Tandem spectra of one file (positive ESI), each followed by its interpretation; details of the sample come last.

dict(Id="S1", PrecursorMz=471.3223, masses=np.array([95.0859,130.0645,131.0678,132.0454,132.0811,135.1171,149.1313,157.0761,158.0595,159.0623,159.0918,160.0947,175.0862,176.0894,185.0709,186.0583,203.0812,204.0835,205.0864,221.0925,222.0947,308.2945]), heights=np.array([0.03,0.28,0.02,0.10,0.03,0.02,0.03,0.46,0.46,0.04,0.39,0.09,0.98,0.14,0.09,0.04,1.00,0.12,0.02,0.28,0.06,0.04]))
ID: Low-mass fragments fit 159.0918 C10H11N2+, 157.0761 C10H9N2+, 130.0645 C9H8N+. No confident formula. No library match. Observed at 8.2 min.

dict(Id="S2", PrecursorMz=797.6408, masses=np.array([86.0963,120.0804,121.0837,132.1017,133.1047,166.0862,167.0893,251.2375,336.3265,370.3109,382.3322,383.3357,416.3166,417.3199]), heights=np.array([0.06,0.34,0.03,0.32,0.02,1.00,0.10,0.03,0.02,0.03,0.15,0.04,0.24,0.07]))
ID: Low-mass fragments fit 120.0804 C8H10N+, 86.0963 C5H12N+. No confident formula. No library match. Observed at 8.7 min.

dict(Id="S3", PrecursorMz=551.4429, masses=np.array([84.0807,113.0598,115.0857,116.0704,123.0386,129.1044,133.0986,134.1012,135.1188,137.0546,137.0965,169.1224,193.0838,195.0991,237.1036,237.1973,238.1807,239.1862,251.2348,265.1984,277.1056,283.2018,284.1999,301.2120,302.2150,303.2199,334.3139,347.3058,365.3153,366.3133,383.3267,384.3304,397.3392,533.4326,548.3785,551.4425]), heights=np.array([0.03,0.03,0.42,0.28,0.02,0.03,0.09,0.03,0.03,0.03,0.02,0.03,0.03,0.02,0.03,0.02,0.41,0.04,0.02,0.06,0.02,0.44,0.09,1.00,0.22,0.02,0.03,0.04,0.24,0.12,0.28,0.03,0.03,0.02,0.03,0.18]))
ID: Best ion formula, uncertain: C32H59N2O5+. Likely class: Carboxylic acids and derivatives. (p = 0.69). Observed at 8.3 min.

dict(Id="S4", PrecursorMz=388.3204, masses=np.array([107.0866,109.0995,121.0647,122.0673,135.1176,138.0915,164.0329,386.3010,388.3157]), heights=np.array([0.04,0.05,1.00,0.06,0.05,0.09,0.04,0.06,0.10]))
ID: Low-mass fragments fit 138.0915 C8H12NO+, 121.0647 C8H9O+. Formula candidates: C25H42NO2+, score 0.54. If right, neutral C25H41NO2, [M+H]+. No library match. Observed at 8.8 min.

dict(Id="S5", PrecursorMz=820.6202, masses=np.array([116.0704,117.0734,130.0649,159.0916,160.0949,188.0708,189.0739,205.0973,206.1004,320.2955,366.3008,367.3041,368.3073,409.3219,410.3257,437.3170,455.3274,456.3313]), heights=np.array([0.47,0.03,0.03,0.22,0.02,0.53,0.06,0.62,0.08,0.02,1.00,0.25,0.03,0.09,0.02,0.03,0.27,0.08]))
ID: Low-mass fragments fit 159.0916 C10H11N2+, 116.0704 C5H10NO2+. No confident formula. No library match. Observed at 8.5 min.

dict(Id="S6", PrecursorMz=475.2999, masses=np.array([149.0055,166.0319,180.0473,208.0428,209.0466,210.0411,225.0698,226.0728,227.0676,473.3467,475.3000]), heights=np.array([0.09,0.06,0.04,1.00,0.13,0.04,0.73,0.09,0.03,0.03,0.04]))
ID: Formula candidates: C27H43N2O3S+, score 0.34. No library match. Observed at 8.3 min.

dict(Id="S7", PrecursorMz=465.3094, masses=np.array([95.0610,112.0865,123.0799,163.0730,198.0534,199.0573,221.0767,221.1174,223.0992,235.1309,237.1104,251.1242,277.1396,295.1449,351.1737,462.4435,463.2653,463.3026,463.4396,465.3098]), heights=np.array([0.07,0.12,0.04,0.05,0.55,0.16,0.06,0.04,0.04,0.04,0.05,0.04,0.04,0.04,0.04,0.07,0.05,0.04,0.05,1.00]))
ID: Best ion formula, uncertain: C27H42N2NaO3+. This ion alone may not settle the call. Observed at 8.7 min.

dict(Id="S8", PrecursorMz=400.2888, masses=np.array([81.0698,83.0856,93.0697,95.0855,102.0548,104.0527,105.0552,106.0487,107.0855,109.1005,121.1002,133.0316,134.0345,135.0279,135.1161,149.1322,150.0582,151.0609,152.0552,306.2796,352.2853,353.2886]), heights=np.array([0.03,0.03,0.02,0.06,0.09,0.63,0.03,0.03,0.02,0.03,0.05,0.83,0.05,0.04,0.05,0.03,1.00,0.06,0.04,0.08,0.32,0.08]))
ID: Neutral losses: CH4S to 352.2853. Tentatively the lipid FA 17:1 amide of methionine (C22H41NO3S, [M+H]+). (p = 0.53). Observed at 8.4 min.

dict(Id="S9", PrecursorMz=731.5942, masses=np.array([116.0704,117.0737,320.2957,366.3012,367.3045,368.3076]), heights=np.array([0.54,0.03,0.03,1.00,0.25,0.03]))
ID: Best ion formula, uncertain: C44H79N2O6+. (p = 0.56). Observed at 8.4 min.

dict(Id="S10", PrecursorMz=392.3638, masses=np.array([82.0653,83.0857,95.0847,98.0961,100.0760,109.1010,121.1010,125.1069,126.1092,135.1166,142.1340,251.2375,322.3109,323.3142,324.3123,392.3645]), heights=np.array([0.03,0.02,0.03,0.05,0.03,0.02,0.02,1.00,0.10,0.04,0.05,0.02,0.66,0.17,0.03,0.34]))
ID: Low-mass fragments fit 125.1069 C7H13N2+. Formula candidates: C24H46N3O+, score 0.28. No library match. Observed at 8.2 min.

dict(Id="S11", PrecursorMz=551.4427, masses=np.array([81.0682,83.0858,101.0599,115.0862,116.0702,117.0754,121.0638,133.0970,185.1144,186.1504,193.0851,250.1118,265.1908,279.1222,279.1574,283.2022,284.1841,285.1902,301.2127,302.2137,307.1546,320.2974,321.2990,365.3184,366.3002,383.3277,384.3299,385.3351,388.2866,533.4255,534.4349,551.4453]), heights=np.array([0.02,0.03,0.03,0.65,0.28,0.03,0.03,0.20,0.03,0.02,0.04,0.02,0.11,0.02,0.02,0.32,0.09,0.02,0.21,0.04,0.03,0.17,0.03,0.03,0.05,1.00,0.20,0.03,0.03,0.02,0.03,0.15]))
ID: Best ion formula, uncertain: C32H59N2O5+. Likely class: Carboxylic acids and derivatives. (p = 0.69). Observed at 8.4 min.

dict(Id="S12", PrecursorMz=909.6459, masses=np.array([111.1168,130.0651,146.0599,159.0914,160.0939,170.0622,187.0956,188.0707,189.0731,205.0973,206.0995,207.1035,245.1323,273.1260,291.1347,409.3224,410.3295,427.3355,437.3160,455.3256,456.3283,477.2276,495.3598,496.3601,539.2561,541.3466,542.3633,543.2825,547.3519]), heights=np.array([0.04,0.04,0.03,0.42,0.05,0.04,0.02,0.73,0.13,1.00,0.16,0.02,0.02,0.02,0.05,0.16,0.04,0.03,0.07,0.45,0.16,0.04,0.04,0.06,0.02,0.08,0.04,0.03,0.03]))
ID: Tentatively the lipid FA 17:1 amide of tryptophan (C28H42N2O3, [2M+H]+). This ion alone may not settle the call. (p = 0.51). Observed at 8.5 min.

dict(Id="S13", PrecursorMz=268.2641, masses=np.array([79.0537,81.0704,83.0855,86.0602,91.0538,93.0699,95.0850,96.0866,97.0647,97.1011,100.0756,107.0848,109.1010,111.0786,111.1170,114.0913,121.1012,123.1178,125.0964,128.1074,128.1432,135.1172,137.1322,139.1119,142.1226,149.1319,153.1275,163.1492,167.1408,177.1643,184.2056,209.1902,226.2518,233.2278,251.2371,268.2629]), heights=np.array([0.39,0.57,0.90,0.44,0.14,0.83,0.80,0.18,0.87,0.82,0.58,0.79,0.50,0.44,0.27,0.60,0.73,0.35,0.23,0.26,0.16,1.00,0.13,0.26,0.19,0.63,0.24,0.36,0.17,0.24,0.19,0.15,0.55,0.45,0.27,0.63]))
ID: Neutral losses: NH3 to 251.2371, C2H2O to 226.2518, C3H9N to 209.1902. Likely formula C17H33NO ([M+H]+, ion C17H34NO+). (p = 0.88). Observed at 8.3 min.

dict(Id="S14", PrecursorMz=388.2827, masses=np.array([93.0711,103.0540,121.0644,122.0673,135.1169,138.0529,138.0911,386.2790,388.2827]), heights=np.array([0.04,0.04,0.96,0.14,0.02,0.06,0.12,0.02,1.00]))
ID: Likely formula C22H39NO3 ([M+Na]+, ion C22H39NNaO3+). Likely class: Carboxylic acids and derivatives. This ion alone may not settle the call. (p = 0.89). Observed at 8.5 min.

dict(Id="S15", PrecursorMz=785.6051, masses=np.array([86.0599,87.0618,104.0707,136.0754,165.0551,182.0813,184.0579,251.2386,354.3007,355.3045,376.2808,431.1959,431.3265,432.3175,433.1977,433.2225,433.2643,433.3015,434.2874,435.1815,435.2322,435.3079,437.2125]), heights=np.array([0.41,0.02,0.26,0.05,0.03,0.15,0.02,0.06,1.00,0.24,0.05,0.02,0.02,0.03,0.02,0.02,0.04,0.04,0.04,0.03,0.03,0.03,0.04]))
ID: Low-mass fragments fit 104.0707 C4H10NO2+, 86.0599 C4H8NO+. No confident formula. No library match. Observed at 8.0 min.

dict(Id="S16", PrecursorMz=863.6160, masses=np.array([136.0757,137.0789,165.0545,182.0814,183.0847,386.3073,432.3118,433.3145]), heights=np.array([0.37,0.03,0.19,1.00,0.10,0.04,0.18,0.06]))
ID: Tentatively the lipid FA 17:1 amide of tyrosine (C26H41NO4, [2M+H]+). This ion alone may not settle the call. (p = 0.61). Observed at 8.0 min.

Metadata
Instrument: maXis
Method: LC-MS/MS positive mode, maXis Q-ToF
Run type: standard
Material: synthetic N-acyl amide mixture from C17:1 fatty acid
Project: Synthetic mixtures of acyl amides
Keywords: acyl amides, lipid
Accession: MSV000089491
